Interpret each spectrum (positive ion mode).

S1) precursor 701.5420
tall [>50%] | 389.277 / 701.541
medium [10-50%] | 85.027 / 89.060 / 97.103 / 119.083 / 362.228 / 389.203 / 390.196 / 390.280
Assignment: Small ions: 89.060 C4H9O2+. Commonly read as 89.060 (polyethylene glycol unit), though other structures fit. No formula scored well. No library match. Elutes at 8.0 min.

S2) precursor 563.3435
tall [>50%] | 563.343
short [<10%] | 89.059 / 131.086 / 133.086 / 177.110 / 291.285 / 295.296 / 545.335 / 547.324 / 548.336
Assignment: Small ions: 133.086 C6H13O3+, 131.086 C10H11+, 89.059 C4H9O2+. Commonly read as 133.086 (polyethylene glycol unit), 89.059 (polyethylene glycol unit), though other structures fit. No formula scored well. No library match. Elutes at 8.0 min.

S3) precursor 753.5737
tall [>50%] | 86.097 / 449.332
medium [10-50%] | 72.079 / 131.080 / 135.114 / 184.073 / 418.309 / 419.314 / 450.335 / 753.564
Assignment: Small ions: 86.097 C5H12N+. No formula scored well. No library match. Elutes at 8.3 min.

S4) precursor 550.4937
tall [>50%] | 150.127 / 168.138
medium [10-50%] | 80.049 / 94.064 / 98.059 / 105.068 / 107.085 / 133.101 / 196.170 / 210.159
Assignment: Small ions: 133.101 C10H13+, 107.085 C8H11+, 80.049 C5H6N+. No formula scored well. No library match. Elutes at 7.8 min.

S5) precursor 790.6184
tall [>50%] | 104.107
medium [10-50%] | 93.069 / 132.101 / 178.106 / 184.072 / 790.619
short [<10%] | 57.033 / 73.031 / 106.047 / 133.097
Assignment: Tentative composition C47H84NO8+. Likely class: Glycerolipids. Estimated probability 0.84. Elutes at 8.3 min.
Fragment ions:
- 790.619 C47H84NO8+ precursor
- 184.072 C9H12O4+•
- 104.107 C5H14NO+
- 57.033 C3H5O+

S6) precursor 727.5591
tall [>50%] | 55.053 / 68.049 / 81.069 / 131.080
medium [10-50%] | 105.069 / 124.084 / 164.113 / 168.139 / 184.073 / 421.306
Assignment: Small ions: 168.139 C10H18NO+, 105.069 C8H9+, 68.049 C4H6N+, 55.053 C4H7+. No formula scored well. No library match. Elutes at 7.9 min.

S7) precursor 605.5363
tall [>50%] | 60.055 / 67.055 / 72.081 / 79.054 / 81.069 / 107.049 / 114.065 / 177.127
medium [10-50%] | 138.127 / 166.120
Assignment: Small ions: 138.127 C9H16N+, 81.069 C6H9+, 79.054 C6H7+, 72.081 C4H10N+, 67.055 C5H7+. Candidate ion formulas, none certain: C36H69N4O3+ (86% of fragment height). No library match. Elutes at 7.8 min.

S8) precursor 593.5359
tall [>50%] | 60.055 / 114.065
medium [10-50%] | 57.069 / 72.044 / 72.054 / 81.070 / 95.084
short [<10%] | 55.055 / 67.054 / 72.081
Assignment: Small ions: 114.065 C4H8N3O+, 81.070 C6H9+, 72.081 C4H10N+, 72.044 C3H6NO+, 67.054 C5H7+, 57.069 C4H9+, 55.055 C4H7+. No formula scored well. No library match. Elutes at 8.0 min.

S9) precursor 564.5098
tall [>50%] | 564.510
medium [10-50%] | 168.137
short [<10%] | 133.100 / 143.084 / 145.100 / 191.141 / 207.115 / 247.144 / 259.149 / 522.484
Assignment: No formula scored well. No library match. Elutes at 8.2 min.

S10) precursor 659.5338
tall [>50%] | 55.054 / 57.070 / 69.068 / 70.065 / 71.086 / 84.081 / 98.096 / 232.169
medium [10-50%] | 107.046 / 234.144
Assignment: Small ions: 98.096 C6H12N+, 84.081 C5H10N+, 71.086 C5H11+, 70.065 C4H8N+, 57.070 C4H9+, 55.054 C4H7+. Commonly read as 84.081 (lysine or pipecolate immonium), 70.065 (proline immonium), though other structures fit. No formula scored well. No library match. Elutes at 8.4 min.

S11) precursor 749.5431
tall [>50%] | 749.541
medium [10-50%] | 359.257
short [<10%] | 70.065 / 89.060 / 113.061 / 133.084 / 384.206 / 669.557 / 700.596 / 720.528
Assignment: Small ions: 89.060 C4H9O2+, 70.065 C4H8N+. Commonly read as 89.060 (polyethylene glycol unit), 70.065 (proline immonium), though other structures fit. No formula scored well. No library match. Elutes at 8.0 min.

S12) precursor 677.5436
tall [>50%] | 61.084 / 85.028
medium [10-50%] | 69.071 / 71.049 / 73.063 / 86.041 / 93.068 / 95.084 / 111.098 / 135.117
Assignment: Small ions: 135.117 C10H15+, 85.028 C4H5O2+, 69.071 C5H9+. No formula scored well. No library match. Elutes at 8.1 min.

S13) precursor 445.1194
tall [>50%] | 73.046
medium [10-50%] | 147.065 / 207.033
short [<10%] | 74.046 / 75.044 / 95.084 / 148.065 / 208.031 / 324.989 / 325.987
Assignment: Reads as siloxane background ion. Estimated probability 0.95. Elutes at 7.9 min.

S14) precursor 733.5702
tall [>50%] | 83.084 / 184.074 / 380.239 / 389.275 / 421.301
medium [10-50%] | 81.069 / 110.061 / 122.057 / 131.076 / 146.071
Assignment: Small ions: 146.071 C8H8N3+, 110.061 C6H8NO+. No formula scored well. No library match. Elutes at 8.0 min.

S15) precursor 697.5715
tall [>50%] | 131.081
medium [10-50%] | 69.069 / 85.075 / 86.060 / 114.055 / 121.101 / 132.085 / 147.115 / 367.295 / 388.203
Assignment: Small ions: 131.081 C5H11N2O2+, 121.101 C9H13+, 114.055 C5H8NO2+, 86.060 C4H8NO+, 85.075 C4H9N2+, 69.069 C5H9+. No formula scored well. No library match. Elutes at 7.8 min.

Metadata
Organism or sample type: Tunicata
MS platform: 6545 Q-TOF LC/MS
Preparation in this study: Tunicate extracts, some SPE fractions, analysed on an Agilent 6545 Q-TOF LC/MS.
Material: tunicate
Method: Agilent 6545 Q-TOF LC/MS
Dataset: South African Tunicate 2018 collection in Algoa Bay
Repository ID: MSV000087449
